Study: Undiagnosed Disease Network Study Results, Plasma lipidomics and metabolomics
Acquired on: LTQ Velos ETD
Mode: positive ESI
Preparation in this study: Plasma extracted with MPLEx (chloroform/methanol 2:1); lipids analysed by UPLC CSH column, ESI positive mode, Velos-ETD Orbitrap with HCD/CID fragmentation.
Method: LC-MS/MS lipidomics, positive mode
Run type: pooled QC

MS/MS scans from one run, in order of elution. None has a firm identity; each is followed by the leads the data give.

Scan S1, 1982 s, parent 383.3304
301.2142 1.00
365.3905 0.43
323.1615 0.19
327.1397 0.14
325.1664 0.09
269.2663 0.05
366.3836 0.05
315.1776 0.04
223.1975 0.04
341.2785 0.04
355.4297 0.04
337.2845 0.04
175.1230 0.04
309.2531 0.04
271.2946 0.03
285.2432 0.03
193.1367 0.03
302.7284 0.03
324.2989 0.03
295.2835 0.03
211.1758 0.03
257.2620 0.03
Tentative composition C27H43O+. A better scan would help confirm this. Much of the strong signal is not assigned to this ion.

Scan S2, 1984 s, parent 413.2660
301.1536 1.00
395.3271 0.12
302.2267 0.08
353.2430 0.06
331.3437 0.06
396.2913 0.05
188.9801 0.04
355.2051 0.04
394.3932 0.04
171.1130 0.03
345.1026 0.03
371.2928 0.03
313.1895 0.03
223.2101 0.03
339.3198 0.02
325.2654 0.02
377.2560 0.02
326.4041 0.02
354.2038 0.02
Tentative composition C24H38NaO4+. This ion alone may not settle the call.

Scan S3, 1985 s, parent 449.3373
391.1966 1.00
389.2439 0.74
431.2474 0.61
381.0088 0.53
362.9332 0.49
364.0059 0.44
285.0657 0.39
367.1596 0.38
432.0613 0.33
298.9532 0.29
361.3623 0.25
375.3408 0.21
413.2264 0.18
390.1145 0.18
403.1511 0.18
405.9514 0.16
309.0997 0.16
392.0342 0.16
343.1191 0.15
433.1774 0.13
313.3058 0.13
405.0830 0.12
Tentative composition C26H45N2O4+. A better scan would help confirm this. Much of the strong signal is not assigned to this ion.

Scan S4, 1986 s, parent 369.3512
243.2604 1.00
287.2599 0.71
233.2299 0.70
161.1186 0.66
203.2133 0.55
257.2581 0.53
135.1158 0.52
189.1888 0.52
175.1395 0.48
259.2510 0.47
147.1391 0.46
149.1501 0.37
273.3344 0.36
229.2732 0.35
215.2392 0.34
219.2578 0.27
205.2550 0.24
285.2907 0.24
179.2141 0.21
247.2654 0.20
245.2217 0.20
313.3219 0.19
Tentative composition C27H45+. A better scan would help confirm this. Much of the strong signal is not assigned to this ion.

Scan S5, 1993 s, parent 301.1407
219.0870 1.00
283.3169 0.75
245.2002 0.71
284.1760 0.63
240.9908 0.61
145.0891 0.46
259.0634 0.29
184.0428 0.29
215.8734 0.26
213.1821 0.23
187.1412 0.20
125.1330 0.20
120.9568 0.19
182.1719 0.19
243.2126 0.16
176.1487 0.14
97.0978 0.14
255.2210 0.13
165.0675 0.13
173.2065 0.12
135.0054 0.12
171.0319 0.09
Tentative composition C16H22NaO4+. A better scan would help confirm this. Much of the strong signal is not assigned to this ion.

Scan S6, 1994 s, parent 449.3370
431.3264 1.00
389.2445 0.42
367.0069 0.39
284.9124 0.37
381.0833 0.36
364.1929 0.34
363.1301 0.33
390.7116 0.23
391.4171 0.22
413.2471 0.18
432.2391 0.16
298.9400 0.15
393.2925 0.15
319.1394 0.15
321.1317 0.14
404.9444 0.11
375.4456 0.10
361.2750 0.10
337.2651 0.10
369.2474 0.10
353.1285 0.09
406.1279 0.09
Tentative composition C26H45N2O4+. Much of the strong signal is not assigned to this ion.

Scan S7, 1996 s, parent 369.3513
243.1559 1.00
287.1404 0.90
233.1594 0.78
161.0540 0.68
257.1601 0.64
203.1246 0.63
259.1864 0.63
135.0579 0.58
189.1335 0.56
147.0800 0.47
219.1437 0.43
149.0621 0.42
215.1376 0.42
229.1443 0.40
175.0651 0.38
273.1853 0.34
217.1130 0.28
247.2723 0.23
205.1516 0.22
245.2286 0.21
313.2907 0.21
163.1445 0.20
Composition C27H45+; not identified further. A better scan would help confirm this. Much of the strong signal is not assigned to this ion.

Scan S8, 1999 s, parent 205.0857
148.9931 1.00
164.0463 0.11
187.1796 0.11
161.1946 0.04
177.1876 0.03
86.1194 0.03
Tentative composition C12H13O3+. A better scan would help confirm this. Much of the strong signal is not assigned to this ion.

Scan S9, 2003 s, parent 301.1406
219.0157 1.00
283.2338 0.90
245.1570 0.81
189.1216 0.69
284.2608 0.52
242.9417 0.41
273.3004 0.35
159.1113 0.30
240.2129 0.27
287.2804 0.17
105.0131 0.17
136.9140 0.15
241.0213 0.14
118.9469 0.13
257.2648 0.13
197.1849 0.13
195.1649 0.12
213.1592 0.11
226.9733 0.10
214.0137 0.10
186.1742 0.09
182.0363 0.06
Tentative composition C16H22NaO4+. A better scan would help confirm this. Much of the strong signal is not assigned to this ion.

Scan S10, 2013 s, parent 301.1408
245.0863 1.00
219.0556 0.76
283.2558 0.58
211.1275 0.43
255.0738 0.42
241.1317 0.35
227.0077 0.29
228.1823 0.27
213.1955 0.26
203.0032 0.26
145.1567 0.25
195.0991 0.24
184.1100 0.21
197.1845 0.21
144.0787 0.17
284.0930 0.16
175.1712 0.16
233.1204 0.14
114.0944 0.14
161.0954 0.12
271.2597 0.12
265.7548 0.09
Tentative composition C16H22NaO4+. A better scan would help confirm this. Much of the strong signal is not assigned to this ion.

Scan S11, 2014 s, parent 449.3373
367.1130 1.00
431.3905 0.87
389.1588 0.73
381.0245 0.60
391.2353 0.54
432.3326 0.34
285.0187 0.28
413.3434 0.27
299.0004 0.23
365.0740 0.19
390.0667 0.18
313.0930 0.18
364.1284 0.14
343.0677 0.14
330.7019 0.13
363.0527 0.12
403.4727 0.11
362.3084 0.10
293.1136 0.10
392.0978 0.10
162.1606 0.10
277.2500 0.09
Tentative composition C26H45N2O4+. A better scan would help confirm this. Much of the strong signal is not assigned to this ion.

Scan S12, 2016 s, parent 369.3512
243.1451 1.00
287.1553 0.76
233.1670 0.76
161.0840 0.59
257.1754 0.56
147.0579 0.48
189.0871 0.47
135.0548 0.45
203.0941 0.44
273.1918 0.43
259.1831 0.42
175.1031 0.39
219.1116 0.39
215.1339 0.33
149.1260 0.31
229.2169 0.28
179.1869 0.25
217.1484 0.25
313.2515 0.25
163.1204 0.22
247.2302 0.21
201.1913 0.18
Composition C27H45+; not identified further. A better scan would help confirm this. Much of the strong signal is not assigned to this ion.

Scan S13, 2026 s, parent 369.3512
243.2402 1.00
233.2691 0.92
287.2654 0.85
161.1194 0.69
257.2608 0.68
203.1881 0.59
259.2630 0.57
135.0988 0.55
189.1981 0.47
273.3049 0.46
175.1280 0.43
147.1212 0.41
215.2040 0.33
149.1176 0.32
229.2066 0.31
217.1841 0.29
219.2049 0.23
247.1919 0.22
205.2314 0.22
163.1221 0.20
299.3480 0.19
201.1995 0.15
Composition C27H45+; not identified further. A better scan would help confirm this. Much of the strong signal is not assigned to this ion.

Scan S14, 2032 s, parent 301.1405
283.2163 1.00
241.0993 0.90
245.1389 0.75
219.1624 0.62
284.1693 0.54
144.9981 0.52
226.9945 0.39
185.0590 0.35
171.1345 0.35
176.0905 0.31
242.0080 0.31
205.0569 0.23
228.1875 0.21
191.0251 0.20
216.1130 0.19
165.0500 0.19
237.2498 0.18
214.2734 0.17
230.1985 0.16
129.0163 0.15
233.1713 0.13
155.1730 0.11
Tentative composition C16H22NaO4+. A better scan would help confirm this. Much of the strong signal is not assigned to this ion.
